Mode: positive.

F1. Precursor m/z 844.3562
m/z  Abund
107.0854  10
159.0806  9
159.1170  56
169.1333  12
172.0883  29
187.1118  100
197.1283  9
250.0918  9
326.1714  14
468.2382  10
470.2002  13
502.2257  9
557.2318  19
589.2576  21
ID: Small ions: 169.1333 C9H17N2O+, 159.1170 C12H15+, 107.0854 C8H11+. No confident formula. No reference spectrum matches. RT = 197 s

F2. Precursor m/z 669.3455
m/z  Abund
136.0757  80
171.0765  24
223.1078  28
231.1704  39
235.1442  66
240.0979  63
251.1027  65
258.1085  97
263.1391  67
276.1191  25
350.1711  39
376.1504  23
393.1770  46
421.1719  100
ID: Small ions: 171.0765 C7H11N2O3+, 136.0757 C8H10NO+. No confident formula. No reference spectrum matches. RT = 197 s

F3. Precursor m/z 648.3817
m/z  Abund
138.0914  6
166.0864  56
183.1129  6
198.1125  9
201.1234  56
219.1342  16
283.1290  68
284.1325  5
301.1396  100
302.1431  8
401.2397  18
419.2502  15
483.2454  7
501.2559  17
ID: Small ions: 166.0864 C9H12NO2+, 138.0914 C8H12NO+. No confident formula. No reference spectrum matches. RT = 198 s

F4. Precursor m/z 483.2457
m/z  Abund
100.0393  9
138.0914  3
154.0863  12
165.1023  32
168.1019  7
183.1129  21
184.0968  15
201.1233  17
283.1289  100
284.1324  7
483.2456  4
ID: Tentative composition C22H35N4O8+. RT = 203 s

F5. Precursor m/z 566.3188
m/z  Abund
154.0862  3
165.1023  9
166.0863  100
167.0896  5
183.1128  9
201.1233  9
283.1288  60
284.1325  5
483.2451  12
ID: Tentative composition C27H44N5O8+. This ion alone may not settle the call. RT = 204 s

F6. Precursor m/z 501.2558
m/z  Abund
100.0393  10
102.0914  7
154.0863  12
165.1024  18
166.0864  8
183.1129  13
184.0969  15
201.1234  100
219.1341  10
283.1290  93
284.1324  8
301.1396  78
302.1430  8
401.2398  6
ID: Likely formula C22H36N4O9 ([M+H]+, ion C22H37N4O9+). RT = 206 s.
Chance of each structure for C22H36N4O9 [M+H]+: O=C1CCC(=O)OC(=O)CCC(=O)N(O)CCCCCNC(=O)CCC(=O)N(O)CCCCCN1 (in silico): 0.16 | none of these: 0.84

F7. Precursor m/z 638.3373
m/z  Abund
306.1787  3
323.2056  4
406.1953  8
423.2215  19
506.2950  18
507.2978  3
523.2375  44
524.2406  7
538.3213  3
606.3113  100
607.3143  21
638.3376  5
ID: Precursor loses CH4O to 606.3113, C5H8O4 to 506.2950. Likely formula C28H49N5O10 ([M+Na]+, ion C28H49N5NaO10+). This ion alone may not settle the call. RT = 208 s

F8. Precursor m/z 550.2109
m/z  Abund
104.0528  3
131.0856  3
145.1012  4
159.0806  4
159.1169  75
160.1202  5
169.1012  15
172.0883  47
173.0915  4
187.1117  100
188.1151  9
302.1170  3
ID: Small ions: 169.1012 C13H13+, 159.1169 C12H15+. Formula candidates: C27H36NO9S+ (85% of fragment height). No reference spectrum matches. RT = 210 s

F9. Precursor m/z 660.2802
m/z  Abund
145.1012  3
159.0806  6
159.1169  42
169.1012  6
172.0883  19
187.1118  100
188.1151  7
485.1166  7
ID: Small ions: 169.1012 C13H13+, 159.1169 C12H15+. No confident formula. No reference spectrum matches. RT = 210 s

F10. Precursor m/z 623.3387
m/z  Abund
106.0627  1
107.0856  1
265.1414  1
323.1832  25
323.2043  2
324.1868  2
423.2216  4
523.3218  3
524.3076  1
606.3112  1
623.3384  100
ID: Likely formula C27H48N6O9 ([M+Na]+, ion C27H48N6NaO9+). This scan alone may not settle the call. RT = 210 s

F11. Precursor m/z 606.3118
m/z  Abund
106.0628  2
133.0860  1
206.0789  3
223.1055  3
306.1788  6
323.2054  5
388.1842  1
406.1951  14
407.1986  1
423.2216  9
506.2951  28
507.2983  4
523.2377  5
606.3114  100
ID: Tentative composition C27H45N5NaO9+. This ion alone may not settle the call. RT = 212 s

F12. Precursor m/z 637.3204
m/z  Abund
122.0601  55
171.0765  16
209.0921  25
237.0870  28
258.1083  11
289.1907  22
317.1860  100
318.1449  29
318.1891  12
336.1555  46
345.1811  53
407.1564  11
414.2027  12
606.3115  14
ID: Small ions: 171.0765 C7H11N2O3+, 122.0601 C7H8NO+. No confident formula. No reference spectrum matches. RT = 216 s

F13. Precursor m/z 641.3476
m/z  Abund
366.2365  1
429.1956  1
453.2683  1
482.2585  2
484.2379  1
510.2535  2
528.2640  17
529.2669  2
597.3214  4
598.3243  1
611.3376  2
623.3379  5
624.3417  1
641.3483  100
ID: Precursor loses H2O to 623.3379, CH2O to 611.3376. Tentative composition C27H50N6NaO10+. RT = 218 s

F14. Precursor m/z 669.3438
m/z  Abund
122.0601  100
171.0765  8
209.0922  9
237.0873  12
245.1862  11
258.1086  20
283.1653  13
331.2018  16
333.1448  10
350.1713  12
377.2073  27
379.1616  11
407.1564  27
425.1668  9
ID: Tentative composition C28H50N6NaO11+. This ion alone may not settle the call. RT = 218 s

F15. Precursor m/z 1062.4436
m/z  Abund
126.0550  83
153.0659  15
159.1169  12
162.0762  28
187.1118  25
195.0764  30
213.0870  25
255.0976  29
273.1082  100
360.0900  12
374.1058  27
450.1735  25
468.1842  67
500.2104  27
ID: Small ions: 162.0762 C6H12NO4+, 159.1169 C12H15+, 153.0659 C7H9N2O2+, 126.0550 C6H8NO2+. No confident formula. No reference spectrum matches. RT = 218 s

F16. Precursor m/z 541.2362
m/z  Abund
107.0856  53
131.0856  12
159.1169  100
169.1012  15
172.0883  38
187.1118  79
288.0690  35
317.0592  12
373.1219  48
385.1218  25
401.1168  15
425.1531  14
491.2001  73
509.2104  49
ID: Precursor loses CH4O to 509.2104. Likely formula C29H36N2O6S ([M+H]+, ion C29H37N2O6S+). RT = 219 s

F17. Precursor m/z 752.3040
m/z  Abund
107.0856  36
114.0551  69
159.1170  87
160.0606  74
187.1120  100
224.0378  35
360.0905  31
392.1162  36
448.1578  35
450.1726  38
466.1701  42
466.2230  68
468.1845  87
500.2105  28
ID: Small ions: 160.0606 C6H10NO4+, 159.1170 C12H15+, 114.0551 C5H8NO2+, 107.0856 C8H11+. Formula candidates: C39H50N3O8S2+ (100% of fragment height). If right, neutral C39H49N3O8S2, [M+H]+. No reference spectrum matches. RT = 220 s

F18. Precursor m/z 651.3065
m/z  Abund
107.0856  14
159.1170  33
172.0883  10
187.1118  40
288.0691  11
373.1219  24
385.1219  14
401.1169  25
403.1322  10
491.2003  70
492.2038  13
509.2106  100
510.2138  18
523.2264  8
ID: Small ions: 159.1170 C12H15+, 107.0856 C8H11+. Formula candidates: C39H43N2O7+ (97% of fragment height). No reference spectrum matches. RT = 220 s

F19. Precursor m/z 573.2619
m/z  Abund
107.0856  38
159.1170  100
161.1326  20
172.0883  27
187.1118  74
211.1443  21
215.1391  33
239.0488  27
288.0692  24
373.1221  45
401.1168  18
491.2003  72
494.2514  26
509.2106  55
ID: Small ions: 161.1326 C12H17+, 159.1170 C12H15+, 107.0856 C8H11+. No confident formula. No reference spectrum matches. RT = 220 s

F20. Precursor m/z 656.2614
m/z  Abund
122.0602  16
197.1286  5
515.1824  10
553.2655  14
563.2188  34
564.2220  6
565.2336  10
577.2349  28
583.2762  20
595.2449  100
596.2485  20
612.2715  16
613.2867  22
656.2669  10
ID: Precursor loses CO2 to 612.2715. Small ions: 122.0602 C7H8NO+. No confident formula. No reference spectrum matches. RT = 221 s

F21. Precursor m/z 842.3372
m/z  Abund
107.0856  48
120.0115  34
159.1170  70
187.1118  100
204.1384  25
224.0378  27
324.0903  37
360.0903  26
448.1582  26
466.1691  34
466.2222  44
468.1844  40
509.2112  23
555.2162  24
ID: Small ions: 159.1170 C12H15+, 107.0856 C8H11+. No confident formula. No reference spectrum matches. RT = 226 s

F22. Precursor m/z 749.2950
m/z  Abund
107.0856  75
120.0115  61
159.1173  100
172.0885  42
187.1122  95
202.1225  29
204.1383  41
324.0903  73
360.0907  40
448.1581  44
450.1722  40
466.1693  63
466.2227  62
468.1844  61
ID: Small ions: 159.1173 C12H15+, 107.0856 C8H11+. No confident formula. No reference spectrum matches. RT = 227 s

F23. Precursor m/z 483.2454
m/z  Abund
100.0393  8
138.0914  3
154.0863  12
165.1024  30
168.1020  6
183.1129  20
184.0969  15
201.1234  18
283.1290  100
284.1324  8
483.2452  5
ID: Tentative composition C22H35N4O8+. RT = 228 s

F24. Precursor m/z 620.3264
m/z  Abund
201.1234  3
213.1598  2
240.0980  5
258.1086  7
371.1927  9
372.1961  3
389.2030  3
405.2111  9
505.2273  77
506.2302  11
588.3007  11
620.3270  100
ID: Precursor loses CH4O to 588.3007. No confident formula. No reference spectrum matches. RT = 229 s

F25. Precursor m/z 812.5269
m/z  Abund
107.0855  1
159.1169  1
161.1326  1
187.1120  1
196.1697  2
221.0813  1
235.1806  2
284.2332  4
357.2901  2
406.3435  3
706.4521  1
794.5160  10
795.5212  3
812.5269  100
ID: Precursor loses H2O to 794.5160. Small ions: 161.1326 C12H17+, 159.1169 C12H15+, 107.0855 C8H11+. No confident formula. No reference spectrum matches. RT = 231 s

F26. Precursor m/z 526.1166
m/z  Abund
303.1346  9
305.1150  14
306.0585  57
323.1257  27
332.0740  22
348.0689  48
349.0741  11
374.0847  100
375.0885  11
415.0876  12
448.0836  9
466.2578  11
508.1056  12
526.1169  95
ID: Precursor loses H2O to 508.1056. No confident formula. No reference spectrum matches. RT = 232 s

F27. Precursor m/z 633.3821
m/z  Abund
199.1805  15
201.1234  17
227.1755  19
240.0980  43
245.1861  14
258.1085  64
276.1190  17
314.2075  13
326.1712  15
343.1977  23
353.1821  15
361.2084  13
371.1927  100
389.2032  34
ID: Tentative composition C28H53N6O10+. RT = 238 s

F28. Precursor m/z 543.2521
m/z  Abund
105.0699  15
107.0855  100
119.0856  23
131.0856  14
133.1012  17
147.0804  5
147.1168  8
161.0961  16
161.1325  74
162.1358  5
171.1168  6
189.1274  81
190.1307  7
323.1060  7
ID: Small ions: 161.1325 C12H17+, 133.1012 C10H13+, 119.0856 C9H11+, 107.0855 C8H11+, 105.0699 C8H9+. Formula candidates: C29H39N2O6S+ (91% of fragment height). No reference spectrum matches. RT = 239 s

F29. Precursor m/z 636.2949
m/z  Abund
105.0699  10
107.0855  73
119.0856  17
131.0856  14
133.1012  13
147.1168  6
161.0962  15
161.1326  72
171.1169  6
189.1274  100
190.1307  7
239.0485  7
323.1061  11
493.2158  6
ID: Tentative composition C31H46N3O9S+. RT = 240 s.
Chance of each structure for C31H45N3O9S [M+H]+: 4,5-Dihydrothiazinogeldanamycin, COc1c2c(O)c(c3c1NC(=O)CS3)NC(=O)C(C)=CCCC(OC)C(OC(N)=O)C(C)=CC(C)C(O)C(OC)CC(C)C2: 0.20 | none of these: 0.80

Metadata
Species: Streptomyces sp.
Mass spectrometer: Q Exactive
Run details: material: culture extract; extract: methanol; medium: ISP-2 agar; method: C18 reversed phase, positive mode DDA, Q Exactive; time: 14 days
Project: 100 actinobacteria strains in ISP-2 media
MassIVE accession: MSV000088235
